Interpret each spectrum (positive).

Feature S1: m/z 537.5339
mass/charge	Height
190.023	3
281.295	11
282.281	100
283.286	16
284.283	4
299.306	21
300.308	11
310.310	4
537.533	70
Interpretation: Main product ions: 299.306 C18H39N2O+, 282.281 C18H36NO+, 281.295 C18H37N2+. Tentatively N-[2-(hexadecanoylamino)ethyl]hexadecanamide, CCCCCCCCCCCCCCCC(=O)NCCNC(=O)CCCCCCCCCCCCCCC or a related isomer (C34H68N2O2, [M+H]+). Class: Fatty Acyls. Confidence 0.65. Elutes at 622 s.
Ranked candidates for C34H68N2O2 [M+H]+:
- 0.65 N-[2-(hexadecanoylamino)ethyl]hexadecanamide, CCCCCCCCCCCCCCCC(=O)NCCNC(=O)CCCCCCCCCCCCCCC
- 0.35 none of these

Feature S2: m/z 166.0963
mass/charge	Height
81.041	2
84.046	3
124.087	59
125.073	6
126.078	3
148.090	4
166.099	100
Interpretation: Likely formula C8H11N3O ([M+H]+, ion C8H12N3O+). This scan alone may not settle the call. Confidence 0.81. Elutes at 604 s.

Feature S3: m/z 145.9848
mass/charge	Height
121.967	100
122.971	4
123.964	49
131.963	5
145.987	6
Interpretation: Likely inorganic or metal-containing ion. Confidence 0.80. Elutes at 595 s.

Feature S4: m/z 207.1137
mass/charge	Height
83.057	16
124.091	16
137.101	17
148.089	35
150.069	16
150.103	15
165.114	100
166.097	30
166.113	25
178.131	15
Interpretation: Tentative composition C11H15N2O2+. This ion alone may not settle the call. Elutes at 615 s.

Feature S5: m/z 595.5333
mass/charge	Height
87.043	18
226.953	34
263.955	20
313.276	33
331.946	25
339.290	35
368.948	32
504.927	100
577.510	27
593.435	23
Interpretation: The ion is C37H71O5+. This scan alone may not settle the call. Much of the strong signal is not assigned to this ion. Elutes at 597 s.

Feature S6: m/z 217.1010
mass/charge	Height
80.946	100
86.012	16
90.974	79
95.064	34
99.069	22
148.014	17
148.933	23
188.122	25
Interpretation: Likely inorganic or metal-containing ion. This scan alone may not settle the call. Confidence 0.67. Elutes at 581 s.

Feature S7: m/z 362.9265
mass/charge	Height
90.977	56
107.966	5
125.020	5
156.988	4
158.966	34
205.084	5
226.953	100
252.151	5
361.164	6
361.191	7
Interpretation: Likely inorganic or metal-containing ion. Confidence 0.80. Elutes at 606 s.

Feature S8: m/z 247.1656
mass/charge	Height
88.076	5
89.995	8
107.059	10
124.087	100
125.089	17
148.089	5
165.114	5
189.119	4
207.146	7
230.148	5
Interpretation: Tentative composition C12H19N6+. This scan alone may not settle the call. Confidence 0.74. Elutes at 575 s.

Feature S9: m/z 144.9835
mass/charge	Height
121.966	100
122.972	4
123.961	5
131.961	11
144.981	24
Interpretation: Tentative composition C5H2N2NaS+. This scan alone may not settle the call. Much of the strong signal is not assigned to this ion. Elutes at 581 s.

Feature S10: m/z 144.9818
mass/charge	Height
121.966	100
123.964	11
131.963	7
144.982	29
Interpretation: Likely inorganic or metal-containing ion. Confidence 0.80. Elutes at 606 s.

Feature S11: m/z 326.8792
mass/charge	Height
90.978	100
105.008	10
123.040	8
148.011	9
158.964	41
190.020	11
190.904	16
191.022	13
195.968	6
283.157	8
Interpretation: Likely inorganic or metal-containing ion. This scan alone may not settle the call. Confidence 0.68. Elutes at 593 s.

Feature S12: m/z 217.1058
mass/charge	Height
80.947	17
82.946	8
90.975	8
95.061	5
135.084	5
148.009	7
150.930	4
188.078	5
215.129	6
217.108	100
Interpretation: Likely inorganic or metal-containing ion. This scan alone may not settle the call. Confidence 0.74. Elutes at 598 s.

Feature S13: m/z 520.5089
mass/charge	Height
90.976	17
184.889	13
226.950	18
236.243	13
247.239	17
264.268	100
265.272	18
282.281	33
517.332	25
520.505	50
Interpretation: Peaks explained: 282.281 C18H36NO+, 264.268 C18H34N+. Tentative composition C34H66NO2+. Elutes at 584 s.

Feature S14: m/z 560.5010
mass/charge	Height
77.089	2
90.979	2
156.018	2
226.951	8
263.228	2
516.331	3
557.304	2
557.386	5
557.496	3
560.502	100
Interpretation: Tentative composition C36H66NO3+. This scan alone may not settle the call. Elutes at 584 s.

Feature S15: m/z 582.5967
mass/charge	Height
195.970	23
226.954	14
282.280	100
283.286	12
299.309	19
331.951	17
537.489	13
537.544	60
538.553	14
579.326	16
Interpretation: Tentative composition C36H76N3O2+. This scan alone may not settle the call. Elutes at 624 s.

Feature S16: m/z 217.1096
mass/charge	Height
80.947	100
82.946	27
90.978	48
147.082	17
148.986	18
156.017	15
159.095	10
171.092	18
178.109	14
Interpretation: Likely inorganic or metal-containing ion. Confidence 0.80. Elutes at 595 s.

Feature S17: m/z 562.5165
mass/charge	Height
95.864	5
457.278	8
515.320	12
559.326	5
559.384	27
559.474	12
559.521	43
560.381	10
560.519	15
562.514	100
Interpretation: Not annotated. Elutes at 602 s.

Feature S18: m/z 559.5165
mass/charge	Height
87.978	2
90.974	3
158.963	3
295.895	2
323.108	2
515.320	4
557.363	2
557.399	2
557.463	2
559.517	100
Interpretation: Tentative composition C34H68N2NaO2+. This ion alone may not settle the call. Elutes at 620 s.

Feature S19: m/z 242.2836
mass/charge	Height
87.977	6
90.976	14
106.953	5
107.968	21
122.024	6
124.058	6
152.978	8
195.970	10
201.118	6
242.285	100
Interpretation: The ion is C16H36N+. This scan alone may not settle the call. Elutes at 614 s.

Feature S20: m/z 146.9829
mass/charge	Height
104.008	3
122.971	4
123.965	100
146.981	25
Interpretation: Likely inorganic or metal-containing ion. Confidence 0.80. Elutes at 605 s.

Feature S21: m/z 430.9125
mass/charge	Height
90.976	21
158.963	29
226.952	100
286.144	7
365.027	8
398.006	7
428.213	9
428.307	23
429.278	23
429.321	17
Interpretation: Likely inorganic or metal-containing ion. This scan alone may not settle the call. Confidence 0.74. Elutes at 578 s.

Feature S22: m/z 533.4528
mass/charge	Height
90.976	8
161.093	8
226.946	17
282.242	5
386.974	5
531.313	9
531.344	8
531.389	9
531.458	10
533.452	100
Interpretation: Tentative composition C32H62NaO4+. This ion alone may not settle the call. Elutes at 601 s.

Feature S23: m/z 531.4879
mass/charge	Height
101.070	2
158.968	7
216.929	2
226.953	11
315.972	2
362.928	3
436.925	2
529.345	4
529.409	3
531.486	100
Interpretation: The ion is C32H64N2NaO2+. This ion alone may not settle the call. Elutes at 577 s.

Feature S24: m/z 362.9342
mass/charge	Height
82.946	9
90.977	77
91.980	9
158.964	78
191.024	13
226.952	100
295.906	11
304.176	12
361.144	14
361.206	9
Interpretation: Likely inorganic or metal-containing ion. Confidence 0.80. Elutes at 594 s.

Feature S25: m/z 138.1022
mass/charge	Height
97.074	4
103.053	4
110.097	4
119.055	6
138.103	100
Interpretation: Tentative composition C7H12N3+. Elutes at 614 s.

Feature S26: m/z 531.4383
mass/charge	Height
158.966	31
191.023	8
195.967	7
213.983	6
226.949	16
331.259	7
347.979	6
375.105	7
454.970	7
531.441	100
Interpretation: Tentative composition C32H60NaO4+. This ion alone may not settle the call. Elutes at 607 s.

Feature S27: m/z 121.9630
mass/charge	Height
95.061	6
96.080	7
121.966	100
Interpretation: Likely inorganic or metal-containing ion. This scan alone may not settle the call. Confidence 0.53. Elutes at 616 s.

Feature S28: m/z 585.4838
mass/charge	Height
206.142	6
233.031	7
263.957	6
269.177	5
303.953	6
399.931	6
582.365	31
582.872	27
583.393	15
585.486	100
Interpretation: Tentative composition C36H66NaO4+. This scan alone may not settle the call. Elutes at 606 s.

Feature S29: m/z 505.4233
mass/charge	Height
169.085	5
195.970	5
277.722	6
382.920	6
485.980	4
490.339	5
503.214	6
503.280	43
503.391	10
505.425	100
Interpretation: Tentative composition C30H58NaO4+. This ion alone may not settle the call. Elutes at 569 s.

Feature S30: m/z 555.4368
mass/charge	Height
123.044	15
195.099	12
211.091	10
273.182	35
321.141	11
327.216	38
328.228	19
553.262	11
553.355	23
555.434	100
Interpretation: No confident match or formula. Elutes at 601 s.

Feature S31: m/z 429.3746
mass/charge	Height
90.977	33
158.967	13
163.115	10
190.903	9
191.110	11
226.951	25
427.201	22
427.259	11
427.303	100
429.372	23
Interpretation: The ion is C29H49O2+. This scan alone may not settle the call. Much of the strong signal is not assigned to this ion. Elutes at 573 s.

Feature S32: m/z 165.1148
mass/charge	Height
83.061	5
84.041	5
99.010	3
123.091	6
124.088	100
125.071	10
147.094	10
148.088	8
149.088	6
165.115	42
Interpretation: Tentative composition C8H13N4+. This scan alone may not settle the call. Confidence 0.56. Elutes at 616 s.

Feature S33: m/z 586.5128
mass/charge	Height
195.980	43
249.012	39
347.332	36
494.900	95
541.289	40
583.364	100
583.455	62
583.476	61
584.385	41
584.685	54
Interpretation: Tentative composition C36H69NNaO3+. This ion alone may not settle the call. Much of the strong signal is not assigned to this ion. Elutes at 587 s.

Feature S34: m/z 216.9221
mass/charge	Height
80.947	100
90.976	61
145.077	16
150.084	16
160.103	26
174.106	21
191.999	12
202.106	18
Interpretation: Likely salt cluster ion: C2H2O4ClNa4+. This scan alone may not settle the call. Confidence 0.93. Elutes at 594 s.

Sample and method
Source: Homo sapiens
Mass spectrometer: impact
Material: feces
Extract: ethanol-water (9:1)
Method: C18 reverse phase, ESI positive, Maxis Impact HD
Clinical group: healthy
Time: day 12
Project: Malawi Legume Study
MassIVE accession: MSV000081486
